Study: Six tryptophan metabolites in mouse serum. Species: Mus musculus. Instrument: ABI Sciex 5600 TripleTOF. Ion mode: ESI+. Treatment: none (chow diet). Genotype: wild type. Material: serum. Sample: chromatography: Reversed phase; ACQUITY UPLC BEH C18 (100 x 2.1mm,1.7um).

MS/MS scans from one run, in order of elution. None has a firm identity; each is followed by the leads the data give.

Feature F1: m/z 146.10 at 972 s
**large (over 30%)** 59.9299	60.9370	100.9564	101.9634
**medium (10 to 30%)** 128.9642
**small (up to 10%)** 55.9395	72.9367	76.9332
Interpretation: Likely inorganic or metal-containing ion.

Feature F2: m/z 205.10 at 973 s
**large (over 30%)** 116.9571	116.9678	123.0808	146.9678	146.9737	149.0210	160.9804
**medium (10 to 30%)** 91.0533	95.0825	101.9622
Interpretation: Unknown.

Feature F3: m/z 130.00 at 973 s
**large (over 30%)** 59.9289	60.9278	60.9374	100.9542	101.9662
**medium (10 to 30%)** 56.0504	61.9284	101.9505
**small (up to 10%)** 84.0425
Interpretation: Likely inorganic or metal-containing ion.

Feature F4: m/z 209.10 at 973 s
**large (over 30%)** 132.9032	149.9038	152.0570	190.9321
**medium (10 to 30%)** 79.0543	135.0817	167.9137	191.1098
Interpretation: Likely inorganic or metal-containing ion. A better scan would help confirm this.

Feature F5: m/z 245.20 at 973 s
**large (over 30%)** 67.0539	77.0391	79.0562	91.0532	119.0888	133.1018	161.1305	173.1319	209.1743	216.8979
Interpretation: Likely inorganic or metal-containing ion. A better scan would help confirm this.

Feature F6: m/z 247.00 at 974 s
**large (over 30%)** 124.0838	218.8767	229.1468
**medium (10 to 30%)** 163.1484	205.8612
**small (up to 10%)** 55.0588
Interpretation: Likely inorganic or metal-containing ion. A better scan would help confirm this.

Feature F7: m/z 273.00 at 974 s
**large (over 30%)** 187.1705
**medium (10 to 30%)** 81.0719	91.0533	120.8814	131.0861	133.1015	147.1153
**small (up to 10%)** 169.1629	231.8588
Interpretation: Likely inorganic or metal-containing ion. A better scan would help confirm this.

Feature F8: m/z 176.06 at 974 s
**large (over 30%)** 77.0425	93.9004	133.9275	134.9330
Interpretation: Likely inorganic or metal-containing ion. A better scan would help confirm this.

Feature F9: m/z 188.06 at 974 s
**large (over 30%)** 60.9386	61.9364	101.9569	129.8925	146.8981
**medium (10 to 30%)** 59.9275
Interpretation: Likely inorganic or metal-containing ion.

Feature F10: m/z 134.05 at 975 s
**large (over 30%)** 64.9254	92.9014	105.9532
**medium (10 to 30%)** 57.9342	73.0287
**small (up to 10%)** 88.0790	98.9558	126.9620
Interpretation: Likely inorganic or metal-containing ion.

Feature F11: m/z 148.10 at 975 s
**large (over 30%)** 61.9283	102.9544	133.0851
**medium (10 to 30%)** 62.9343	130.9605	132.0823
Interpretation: Likely inorganic or metal-containing ion.

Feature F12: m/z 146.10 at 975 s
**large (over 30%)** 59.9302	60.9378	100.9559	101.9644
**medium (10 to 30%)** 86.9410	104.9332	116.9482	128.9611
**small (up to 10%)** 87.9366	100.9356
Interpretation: Likely inorganic or metal-containing ion.

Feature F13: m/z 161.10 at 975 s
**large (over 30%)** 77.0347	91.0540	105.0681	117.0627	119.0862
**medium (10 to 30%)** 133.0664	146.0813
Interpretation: Unassigned.

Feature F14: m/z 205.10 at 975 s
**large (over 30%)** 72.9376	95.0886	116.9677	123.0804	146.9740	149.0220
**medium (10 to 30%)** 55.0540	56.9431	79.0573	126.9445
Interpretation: Fragments with one fitting formula: 55.0540 C4H7+.

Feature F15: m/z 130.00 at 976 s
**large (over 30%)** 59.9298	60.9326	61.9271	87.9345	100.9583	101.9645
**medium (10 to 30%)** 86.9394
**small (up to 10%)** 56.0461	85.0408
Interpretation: Likely inorganic or metal-containing ion.

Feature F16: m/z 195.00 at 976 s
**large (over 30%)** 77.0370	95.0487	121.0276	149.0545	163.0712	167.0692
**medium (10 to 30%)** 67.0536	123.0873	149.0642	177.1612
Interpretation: Not annotated.

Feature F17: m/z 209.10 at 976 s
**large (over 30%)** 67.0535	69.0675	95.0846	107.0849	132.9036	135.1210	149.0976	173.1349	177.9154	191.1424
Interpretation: Likely inorganic or metal-containing ion. A better scan would help confirm this.

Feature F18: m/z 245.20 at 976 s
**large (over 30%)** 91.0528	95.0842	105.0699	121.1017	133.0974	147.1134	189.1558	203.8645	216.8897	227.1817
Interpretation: Likely inorganic or metal-containing ion. A better scan would help confirm this.

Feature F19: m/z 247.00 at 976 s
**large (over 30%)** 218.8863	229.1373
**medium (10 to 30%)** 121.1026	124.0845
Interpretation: Likely inorganic or metal-containing ion. A better scan would help confirm this.

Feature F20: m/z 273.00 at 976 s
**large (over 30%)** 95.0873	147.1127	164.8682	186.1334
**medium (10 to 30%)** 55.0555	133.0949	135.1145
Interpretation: Likely inorganic or metal-containing ion. A better scan would help confirm this.

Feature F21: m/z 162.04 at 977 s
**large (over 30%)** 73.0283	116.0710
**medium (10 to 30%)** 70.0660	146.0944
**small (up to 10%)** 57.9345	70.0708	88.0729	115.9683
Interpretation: Fragments with one fitting formula: 73.0283 C3H5O2+.

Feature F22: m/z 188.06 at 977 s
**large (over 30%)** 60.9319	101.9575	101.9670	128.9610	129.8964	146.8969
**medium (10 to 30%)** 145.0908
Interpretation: Likely inorganic or metal-containing ion. A better scan would help confirm this.

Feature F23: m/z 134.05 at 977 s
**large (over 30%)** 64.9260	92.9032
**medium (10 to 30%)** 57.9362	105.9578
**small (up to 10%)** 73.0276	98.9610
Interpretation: Likely inorganic or metal-containing ion.

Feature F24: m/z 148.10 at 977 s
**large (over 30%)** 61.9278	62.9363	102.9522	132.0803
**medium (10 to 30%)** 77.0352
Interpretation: Likely inorganic or metal-containing ion. A better scan would help confirm this.

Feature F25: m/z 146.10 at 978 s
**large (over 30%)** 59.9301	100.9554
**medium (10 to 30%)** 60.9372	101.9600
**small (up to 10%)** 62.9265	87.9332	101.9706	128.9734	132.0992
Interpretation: Likely inorganic or metal-containing ion.

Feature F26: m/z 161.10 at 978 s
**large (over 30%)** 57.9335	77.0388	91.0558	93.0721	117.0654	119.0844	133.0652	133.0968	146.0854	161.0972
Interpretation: Not annotated.

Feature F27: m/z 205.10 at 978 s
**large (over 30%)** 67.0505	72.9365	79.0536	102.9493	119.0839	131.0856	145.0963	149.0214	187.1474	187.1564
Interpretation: Fragments with one fitting formula: 131.0856 C10H11+.

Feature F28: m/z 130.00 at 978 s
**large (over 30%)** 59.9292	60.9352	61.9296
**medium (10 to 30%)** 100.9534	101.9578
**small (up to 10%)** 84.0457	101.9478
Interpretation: Likely inorganic or metal-containing ion.

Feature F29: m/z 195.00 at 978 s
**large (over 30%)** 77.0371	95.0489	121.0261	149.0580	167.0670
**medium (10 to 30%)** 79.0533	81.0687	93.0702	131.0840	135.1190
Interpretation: No confident match or formula.

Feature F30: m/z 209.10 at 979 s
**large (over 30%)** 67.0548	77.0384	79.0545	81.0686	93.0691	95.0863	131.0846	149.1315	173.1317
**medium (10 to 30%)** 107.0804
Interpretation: Likely inorganic or metal-containing ion. A better scan would help confirm this.

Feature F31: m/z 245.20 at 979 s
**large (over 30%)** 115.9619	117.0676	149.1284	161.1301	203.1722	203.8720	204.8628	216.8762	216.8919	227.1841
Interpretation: Likely inorganic or metal-containing ion. A better scan would help confirm this.

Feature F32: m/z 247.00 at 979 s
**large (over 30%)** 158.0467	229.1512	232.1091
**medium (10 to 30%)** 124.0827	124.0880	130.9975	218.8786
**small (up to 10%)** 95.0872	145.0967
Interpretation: Likely inorganic or metal-containing ion. A better scan would help confirm this.

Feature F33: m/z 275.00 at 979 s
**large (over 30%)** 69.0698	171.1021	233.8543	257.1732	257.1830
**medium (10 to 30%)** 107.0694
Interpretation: Likely inorganic or metal-containing ion. A better scan would help confirm this.

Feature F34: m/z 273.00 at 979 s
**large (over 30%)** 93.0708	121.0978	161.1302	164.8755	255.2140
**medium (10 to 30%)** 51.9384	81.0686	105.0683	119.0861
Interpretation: Likely inorganic or metal-containing ion. A better scan would help confirm this.
